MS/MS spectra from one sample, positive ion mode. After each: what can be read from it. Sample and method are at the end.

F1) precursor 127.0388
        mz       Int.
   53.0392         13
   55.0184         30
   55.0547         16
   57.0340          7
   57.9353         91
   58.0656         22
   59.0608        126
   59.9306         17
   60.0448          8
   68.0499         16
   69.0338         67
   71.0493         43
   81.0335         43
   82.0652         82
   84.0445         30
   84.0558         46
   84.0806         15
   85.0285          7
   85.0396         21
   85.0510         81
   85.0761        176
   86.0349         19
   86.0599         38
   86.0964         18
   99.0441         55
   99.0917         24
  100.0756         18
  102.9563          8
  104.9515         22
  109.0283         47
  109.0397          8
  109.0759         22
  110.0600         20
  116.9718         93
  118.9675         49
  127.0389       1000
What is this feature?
Mass differences fit H2O to 109.0283, CO to 99.0441, CH2O2 to 81.0335. By mass alone: 109.0283 C6H5O2+, 99.0441 C5H7O2+, 85.0396 C3H5N2O+, 81.0335 C5H5O+, 71.0493 C4H7O+, 69.0338 C4H5O+, 55.0547 C4H7+, 55.0184 C3H3O+, 53.0392 C4H5+. Formula: undetermined. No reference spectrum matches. Observed at 13.9 min.

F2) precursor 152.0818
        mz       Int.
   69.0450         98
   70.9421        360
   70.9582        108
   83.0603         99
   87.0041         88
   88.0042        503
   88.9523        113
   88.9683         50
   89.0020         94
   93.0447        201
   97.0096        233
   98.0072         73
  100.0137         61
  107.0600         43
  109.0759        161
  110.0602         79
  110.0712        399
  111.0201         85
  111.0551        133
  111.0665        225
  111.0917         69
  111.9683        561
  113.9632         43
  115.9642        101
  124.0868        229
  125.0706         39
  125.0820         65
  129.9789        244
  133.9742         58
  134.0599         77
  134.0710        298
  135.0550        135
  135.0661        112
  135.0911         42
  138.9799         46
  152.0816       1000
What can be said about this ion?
Best ion formula, uncertain: C7H10N3O+. Observed at 13.9 min.

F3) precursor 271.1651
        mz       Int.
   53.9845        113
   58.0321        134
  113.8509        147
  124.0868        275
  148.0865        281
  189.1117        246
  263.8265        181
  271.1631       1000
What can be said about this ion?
Best ion formula, uncertain: C14H19N6+. This ion alone may not settle the call. Observed at 13.9 min.

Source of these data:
Instrument: Q Exactive
Method: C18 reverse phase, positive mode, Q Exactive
Run type: blank
Project: ONR Primary - Stool
Accession: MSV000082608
